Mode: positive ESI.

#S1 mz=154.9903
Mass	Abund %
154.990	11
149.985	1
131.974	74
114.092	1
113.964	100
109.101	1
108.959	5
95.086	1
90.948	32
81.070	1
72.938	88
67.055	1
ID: Likely inorganic or metal-containing ion. Retention time: 10.4 min.

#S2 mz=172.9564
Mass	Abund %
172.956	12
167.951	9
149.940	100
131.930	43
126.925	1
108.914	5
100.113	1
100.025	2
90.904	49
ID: Likely inorganic or metal-containing ion. Retention time: 10.4 min.

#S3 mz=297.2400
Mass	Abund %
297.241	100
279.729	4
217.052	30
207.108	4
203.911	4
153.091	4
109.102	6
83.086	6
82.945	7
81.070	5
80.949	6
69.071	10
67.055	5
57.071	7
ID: Composition C16H34NaO3+; not identified further. Another ion of the same compound would help confirm this. Retention time: 10.5 min.

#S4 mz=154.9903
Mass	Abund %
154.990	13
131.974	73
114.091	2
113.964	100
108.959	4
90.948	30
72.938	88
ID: Likely inorganic or metal-containing ion. Retention time: 10.5 min.

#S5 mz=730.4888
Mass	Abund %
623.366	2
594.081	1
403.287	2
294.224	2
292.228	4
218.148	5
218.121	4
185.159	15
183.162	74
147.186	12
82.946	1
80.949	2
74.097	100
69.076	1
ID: Low-mass fragments fit 74.097 C4H12N+. Ranked ion formulas (unconfirmed): C42H68NO9+ (score 0.46, explains 49%). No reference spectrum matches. Retention time: 10.5 min.

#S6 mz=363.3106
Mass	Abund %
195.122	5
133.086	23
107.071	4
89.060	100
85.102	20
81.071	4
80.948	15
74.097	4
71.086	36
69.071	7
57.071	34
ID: Likely 3,6,9,12-Tetraoxatetracosan-1-ol, CCCCCCCCCCCCOCCOCCOCCOCCO or a close isomer (C20H42O5, [M+H]+). Retention time: 10.5 min.
Assigned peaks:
  57.071 C4H9+
  69.071 C5H9+
  71.086 C5H11+
  81.071 C6H9+
  85.102 C6H13+
  107.071 C4H11O3+
Chance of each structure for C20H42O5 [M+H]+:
  3,6,9,12-Tetraoxatetracosan-1-ol, CCCCCCCCCCCCOCCOCCOCCOCCO 89%
  other 11%

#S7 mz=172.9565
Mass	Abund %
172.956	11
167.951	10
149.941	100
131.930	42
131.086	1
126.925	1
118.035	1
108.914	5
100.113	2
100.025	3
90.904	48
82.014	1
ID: Likely inorganic or metal-containing ion. Retention time: 10.5 min.

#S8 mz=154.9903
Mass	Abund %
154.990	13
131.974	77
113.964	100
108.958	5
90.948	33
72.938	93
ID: Likely inorganic or metal-containing ion. Retention time: 10.6 min.

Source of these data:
Source given for the study: environmental samples
Instrument: Q Exactive
Preparation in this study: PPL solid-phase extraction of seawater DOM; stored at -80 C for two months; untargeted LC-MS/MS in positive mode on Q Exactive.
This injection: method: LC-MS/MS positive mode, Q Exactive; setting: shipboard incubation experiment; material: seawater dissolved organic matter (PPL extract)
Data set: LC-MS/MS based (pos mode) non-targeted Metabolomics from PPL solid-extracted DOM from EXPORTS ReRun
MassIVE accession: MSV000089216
